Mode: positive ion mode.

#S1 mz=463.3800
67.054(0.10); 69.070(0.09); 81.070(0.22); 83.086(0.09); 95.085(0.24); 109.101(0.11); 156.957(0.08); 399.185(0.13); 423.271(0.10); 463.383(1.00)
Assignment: Small ions: 109.101 C8H13+, 95.085 C7H11+, 83.086 C6H11+, 81.070 C6H9+, 69.070 C5H9+, 67.054 C5H7+. Formula: undetermined. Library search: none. Elutes at 8.5 min.

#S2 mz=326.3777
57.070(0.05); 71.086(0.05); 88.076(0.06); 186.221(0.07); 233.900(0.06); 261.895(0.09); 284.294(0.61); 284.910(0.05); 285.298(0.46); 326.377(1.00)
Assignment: Tentative composition C22H48N+. This scan alone may not settle the call. Much of the strong signal is not assigned to this ion. Elutes at 8.4 min.

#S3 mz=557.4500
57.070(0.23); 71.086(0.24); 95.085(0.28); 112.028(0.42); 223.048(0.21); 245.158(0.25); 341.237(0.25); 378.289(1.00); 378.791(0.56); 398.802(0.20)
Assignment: Small ions: 95.085 C7H11+, 71.086 C5H11+, 57.070 C4H9+. Formula: undetermined. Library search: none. Elutes at 8.5 min.

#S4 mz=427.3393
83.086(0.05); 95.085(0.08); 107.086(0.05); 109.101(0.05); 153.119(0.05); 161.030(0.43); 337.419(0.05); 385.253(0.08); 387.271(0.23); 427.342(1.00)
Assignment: Composition C23H48NaO5+; not identified further. Another ion of the same compound would help confirm this. Elutes at 8.4 min.

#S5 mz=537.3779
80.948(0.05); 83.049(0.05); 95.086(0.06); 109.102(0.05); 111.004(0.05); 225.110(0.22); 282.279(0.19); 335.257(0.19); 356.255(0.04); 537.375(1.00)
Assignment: Likely formula C29H54O7 ([M+Na]+, ion C29H54NaO7+). This scan alone may not settle the call. Estimated probability 0.78. Elutes at 8.4 min.
Peak assignments: 83.049 C5H7O+; 95.086 C7H11+; 109.102 C8H13+; 225.110 C10H18NaO4+; 335.257 C21H35O3+; 537.375 C29H54NaO7+ precursor

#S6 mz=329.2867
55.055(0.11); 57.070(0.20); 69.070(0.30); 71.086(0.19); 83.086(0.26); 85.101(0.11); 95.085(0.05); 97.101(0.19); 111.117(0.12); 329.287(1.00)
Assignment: Small ions: 111.117 C8H15+, 97.101 C7H13+, 95.085 C7H11+, 85.101 C6H13+, 83.086 C6H11+, 71.086 C5H11+, 69.070 C5H9+, 57.070 C4H9+, 55.055 C4H7+. Formula: undetermined. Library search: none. Elutes at 8.3 min.

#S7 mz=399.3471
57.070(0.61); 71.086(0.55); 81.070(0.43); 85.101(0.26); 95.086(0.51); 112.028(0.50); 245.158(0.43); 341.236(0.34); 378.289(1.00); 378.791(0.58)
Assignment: Likely formula C24H46O4 ([M+H]+, ion C24H47O4+). Class: Fatty Acyls. This scan alone may not settle the call. Estimated probability 0.91. Elutes at 8.5 min.
Candidates for C24H46O4 [M+H]+, with the chance of each: Tetracosanedioic acid, O=C(O)CCCCCCCCCCCCCCCCCCCCCCC(=O)O (45%); none of these (55%)
Peak assignments: 57.070 C4H9+; 71.086 C5H11+; 81.070 C6H9+; 85.101 C6H13+; 95.086 C7H11+

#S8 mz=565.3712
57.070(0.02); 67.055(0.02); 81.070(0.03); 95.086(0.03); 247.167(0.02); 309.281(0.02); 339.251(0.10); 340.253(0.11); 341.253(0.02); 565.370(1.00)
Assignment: Likely formula C30H54O8 ([M+Na]+, ion C30H54NaO8+). Another ion of the same compound would help confirm this. Estimated probability 0.91. Elutes at 8.4 min.
Peak assignments: 57.070 C4H9+; 67.055 C5H7+; 81.070 C6H9+; 95.086 C7H11+; 247.167 C14H24NaO2+; 339.251 C18H36NaO4+; 565.370 C30H54NaO8+ precursor

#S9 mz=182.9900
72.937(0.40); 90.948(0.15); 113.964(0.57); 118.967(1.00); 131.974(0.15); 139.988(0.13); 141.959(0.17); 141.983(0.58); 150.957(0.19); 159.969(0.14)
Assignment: Reads as inorganic or metal-containing ion. Estimated probability 0.80. Elutes at 8.4 min.

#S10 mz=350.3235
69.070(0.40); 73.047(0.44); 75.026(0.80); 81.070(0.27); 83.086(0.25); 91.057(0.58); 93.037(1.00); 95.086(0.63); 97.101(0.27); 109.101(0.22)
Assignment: Small ions: 109.101 C8H13+, 97.101 C7H13+, 95.086 C7H11+, 83.086 C6H11+, 81.070 C6H9+, 69.070 C5H9+. Formula: undetermined. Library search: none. Elutes at 8.4 min.

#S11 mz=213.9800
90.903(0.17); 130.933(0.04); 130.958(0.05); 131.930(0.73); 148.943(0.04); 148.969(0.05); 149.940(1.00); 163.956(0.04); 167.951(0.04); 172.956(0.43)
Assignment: Reads as inorganic or metal-containing ion. Estimated probability 0.80. Elutes at 8.4 min.

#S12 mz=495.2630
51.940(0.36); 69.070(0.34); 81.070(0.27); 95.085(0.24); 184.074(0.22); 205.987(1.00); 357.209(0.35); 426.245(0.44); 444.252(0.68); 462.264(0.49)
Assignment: Small ions: 95.085 C7H11+, 81.070 C6H9+, 69.070 C5H9+. Formula: undetermined. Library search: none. Elutes at 8.5 min.

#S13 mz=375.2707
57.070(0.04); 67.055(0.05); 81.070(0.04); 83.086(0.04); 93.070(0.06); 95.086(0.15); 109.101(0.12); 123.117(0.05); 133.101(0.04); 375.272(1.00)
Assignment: Small ions: 133.101 C10H13+, 123.117 C9H15+, 109.101 C8H13+, 95.086 C7H11+, 93.070 C7H9+, 83.086 C6H11+, 81.070 C6H9+, 67.055 C5H7+, 57.070 C4H9+. Formula: undetermined. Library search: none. Elutes at 8.3 min.

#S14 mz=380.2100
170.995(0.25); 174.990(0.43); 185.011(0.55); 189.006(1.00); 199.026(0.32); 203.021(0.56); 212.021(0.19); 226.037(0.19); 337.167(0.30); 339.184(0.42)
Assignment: Reads as metal adduct ion. Estimated probability 0.87. Elutes at 8.4 min.

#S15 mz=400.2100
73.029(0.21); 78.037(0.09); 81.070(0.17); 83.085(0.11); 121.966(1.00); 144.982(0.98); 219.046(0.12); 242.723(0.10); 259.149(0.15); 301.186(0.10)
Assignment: Small ions: 83.085 C6H11+, 81.070 C6H9+, 73.029 C3H5O2+. Formula: undetermined. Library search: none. Elutes at 8.3 min.

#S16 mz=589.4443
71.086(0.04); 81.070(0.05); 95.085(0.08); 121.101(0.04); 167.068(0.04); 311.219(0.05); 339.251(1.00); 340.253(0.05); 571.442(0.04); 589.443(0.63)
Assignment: Small ions: 95.085 C7H11+, 81.070 C6H9+. Formula: undetermined. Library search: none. Elutes at 8.5 min.

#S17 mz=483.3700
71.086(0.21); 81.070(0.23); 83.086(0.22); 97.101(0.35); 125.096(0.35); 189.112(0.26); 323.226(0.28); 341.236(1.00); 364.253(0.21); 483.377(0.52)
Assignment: Small ions: 125.096 C8H13O+, 97.101 C7H13+, 83.086 C6H11+, 81.070 C6H9+, 71.086 C5H11+. Ranked ion formulas (unconfirmed): C27H52N2O3P+ (83% of fragment height). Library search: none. Elutes at 8.5 min.

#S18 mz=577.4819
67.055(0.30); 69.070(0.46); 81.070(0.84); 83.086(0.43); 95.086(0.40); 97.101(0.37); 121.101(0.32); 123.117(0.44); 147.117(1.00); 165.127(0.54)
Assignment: Tentative composition C36H65O5+. This spectrum alone may not be enough to confirm it. Estimated probability 0.70. Elutes at 8.4 min.
Peak assignments: 67.055 C5H7+; 69.070 C5H9+; 81.070 C6H9+; 83.086 C6H11+; 95.086 C7H11+; 97.101 C7H13+; 121.101 C9H13+; 123.117 C9H15+; 147.117 C11H15+; 165.127 C11H17O+

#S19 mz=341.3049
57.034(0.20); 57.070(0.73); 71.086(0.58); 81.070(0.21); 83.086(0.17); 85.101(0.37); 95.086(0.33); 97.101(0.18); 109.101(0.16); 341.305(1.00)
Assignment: Tentatively the lipid MG 18:0 (C21H42O4, [M+H-H2O]+). Estimated probability 0.58. Elutes at 8.5 min.
Peak assignments: 57.034 C3H5O+; 57.070 C4H9+; 71.086 C5H11+; 81.070 C6H9+; 83.086 C6H11+; 85.101 C6H13+; 95.086 C7H11+; 97.101 C7H13+; 109.101 C8H13+; 341.305 C21H41O3+ precursor

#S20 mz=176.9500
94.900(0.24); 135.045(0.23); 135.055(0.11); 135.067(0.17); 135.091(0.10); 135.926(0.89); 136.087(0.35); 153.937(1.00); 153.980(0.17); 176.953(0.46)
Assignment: Formula: undetermined. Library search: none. Elutes at 8.5 min.

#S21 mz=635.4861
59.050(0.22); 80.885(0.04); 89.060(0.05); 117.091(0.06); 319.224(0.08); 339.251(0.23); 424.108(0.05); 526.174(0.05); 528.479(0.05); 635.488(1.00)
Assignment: Tentative composition C36H68NaO7+. Estimated probability 0.53. Elutes at 8.4 min.
Peak assignments: 59.050 C3H7O+; 117.091 C6H13O2+; 319.224 C18H32NaO3+; 339.251 C18H36NaO4+; 635.488 C36H68NaO7+ precursor

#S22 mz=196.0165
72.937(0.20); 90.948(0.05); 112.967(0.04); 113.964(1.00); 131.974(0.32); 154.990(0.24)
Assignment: Reads as inorganic or metal-containing ion. Estimated probability 0.80. Elutes at 8.3 min.

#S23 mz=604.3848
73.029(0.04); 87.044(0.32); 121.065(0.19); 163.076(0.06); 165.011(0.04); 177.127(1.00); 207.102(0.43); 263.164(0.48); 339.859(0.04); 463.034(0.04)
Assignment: Likely Cc1cc(CCC(=O)OCCOCCOCCOC(=O)CCc2cc(C)c(O)c(C(C)(C)C)c2)cc(C(C)(C)C)c1O (C34H50O8, [M+NH4]+). Class: Benzene and substituted derivatives. Estimated probability 0.84. Elutes at 8.5 min.
Candidates for C34H50O8 [M+NH4]+, with the chance of each: Cc1cc(CCC(=O)OCCOCCOCCOC(=O)CCc2cc(C)c(O)c(C(C)(C)C)c2)cc(C(C)(C)C)c1O (84%); none of these (16%)
Peak assignments: 73.029 C3H5O2+; 87.044 C4H7O2+; 121.065 C8H9O+; 163.076 C10H11O2+; 177.127 C12H17O+ (*Cc1cc(C)c(O)c(C(C)(C)C)c1); 207.102 C12H15O3+; 263.164 C16H23O3+ (*CCOC(=O)CCc1cc(C)c(O)c(C(C)(C)C)c1)

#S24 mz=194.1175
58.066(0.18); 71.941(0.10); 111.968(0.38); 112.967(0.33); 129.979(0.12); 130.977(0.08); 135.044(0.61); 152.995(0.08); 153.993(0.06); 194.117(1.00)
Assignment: [M]+ of C11H16NO2; best candidate, uncertain: (4-carboxyphenyl)methyl-trimethylazanium, C[N+](C)(C)Cc1ccc(C(=O)O)cc1. Elutes at 8.4 min.

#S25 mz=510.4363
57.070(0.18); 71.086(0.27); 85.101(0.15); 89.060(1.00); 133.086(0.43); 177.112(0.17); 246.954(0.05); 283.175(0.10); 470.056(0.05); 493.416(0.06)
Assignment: Tentatively CCCCCCCCCCCCCCCOCCOCCOCCOCCOCCOCCO or a related isomer (C27H56O7, [M+NH4]+). Class: Organooxygen compounds. Estimated probability 0.64. Elutes at 8.3 min.
Candidates for C27H56O7 [M+NH4]+, with the chance of each: CCCCCCCCCCCCCCCOCCOCCOCCOCCOCCOCCO (64%); none of these (36%)
Peak assignments: 57.070 C4H9+; 71.086 C5H11+; 85.101 C6H13+; 283.175 C12H27O7+

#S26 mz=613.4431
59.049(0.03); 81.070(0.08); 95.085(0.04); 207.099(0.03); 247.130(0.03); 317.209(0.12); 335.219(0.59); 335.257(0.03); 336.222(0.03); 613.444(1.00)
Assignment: Tentative composition C36H62NaO6+. Estimated probability 0.68. Elutes at 8.4 min.
Peak assignments: 59.049 C3H7O+; 81.070 C6H9+; 95.085 C7H11+; 207.099 C10H16NaO3+; 247.130 C13H20NaO3+; 317.209 C18H30NaO3+; 335.219 C18H32NaO4+; 335.257 C21H35O3+; 613.444 C36H62NaO6+ precursor

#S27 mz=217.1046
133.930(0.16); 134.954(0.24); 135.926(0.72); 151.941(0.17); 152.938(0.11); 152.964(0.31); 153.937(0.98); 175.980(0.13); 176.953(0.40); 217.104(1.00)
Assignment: Reads as inorganic or metal-containing ion. This scan alone may not settle the call. Estimated probability 0.78. Elutes at 8.3 min.

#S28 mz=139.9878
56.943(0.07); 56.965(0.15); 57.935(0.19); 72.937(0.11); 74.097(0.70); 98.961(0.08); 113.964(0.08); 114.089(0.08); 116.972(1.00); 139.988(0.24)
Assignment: Reads as inorganic or metal-containing ion. This scan alone may not settle the call. Estimated probability 0.78. Elutes at 8.4 min.

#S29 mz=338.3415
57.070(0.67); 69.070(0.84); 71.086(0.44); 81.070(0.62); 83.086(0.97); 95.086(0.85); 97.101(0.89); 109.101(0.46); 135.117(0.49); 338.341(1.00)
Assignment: Likely formula C22H43NO ([M+H]+, ion C22H44NO+). Class: Fatty Acyls. Estimated probability 0.95. Elutes at 8.3 min.
Peak assignments: 57.070 C4H9+; 69.070 C5H9+; 71.086 C5H11+; 81.070 C6H9+; 83.086 C6H11+; 95.086 C7H11+; 97.101 C7H13+; 109.101 C8H13+; 135.117 C10H15+; 338.341 C22H44NO+ precursor

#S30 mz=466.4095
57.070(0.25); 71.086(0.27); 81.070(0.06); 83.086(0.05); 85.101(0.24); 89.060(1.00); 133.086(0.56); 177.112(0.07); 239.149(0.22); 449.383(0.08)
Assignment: Tentatively CCCCCCCCCCCCCCCOCCOCCOCCOCCOCCO or a related isomer (C25H52O6, [M+NH4]+). Class: Organooxygen compounds. Estimated probability 0.57. Elutes at 8.3 min.
Candidates for C25H52O6 [M+NH4]+, with the chance of each: CCCCCCCCCCCCCCCOCCOCCOCCOCCOCCO (57%); none of these (43%)
Peak assignments: 57.070 C4H9+; 71.086 C5H11+; 81.070 C6H9+; 83.086 C6H11+; 85.101 C6H13+; 239.149 C10H23O6+; 449.383 C25H53O6+ (loss of NH3)

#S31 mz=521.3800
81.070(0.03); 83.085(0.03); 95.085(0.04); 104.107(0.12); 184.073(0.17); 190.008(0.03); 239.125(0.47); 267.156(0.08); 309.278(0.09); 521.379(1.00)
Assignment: Small ions: 104.107 C5H14NO+, 95.085 C7H11+, 83.085 C6H11+, 81.070 C6H9+. Commonly read as 104.107 (choline), though other structures fit. Formula: undetermined. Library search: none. Elutes at 8.4 min.

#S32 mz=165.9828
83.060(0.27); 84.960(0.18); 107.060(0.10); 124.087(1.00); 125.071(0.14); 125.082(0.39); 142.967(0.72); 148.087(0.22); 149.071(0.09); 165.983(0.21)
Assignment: Formula: undetermined. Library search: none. Elutes at 8.5 min.

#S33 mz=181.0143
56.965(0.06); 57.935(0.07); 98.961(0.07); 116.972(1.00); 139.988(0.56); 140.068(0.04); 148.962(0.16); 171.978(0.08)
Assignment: Reads as inorganic or metal-containing ion. Estimated probability 0.80. Elutes at 8.4 min.

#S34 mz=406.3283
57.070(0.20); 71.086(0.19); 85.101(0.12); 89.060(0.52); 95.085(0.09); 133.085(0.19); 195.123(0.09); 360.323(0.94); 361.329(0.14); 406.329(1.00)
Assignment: Tentative composition C23H45NNaO3+. Another ion of the same compound would help confirm this. Estimated probability 0.80. Elutes at 8.3 min.
Peak assignments: 57.070 C4H9+; 71.086 C5H11+; 85.101 C6H13+; 95.085 C7H11+; 360.323 C22H43NNaO+ (loss of CH2O2); 406.329 C23H45NNaO3+ precursor

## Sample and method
Species: Mus musculus
MS platform: Q Exactive
Sample: strain: C57BL/6N; material: serum; treatment: control (no sleep deprivation); extract: methanol-water (4:1); health: healthy; method: C18 reverse phase, positive mode, Q Exactive
Dataset: ONR Primary - plasma
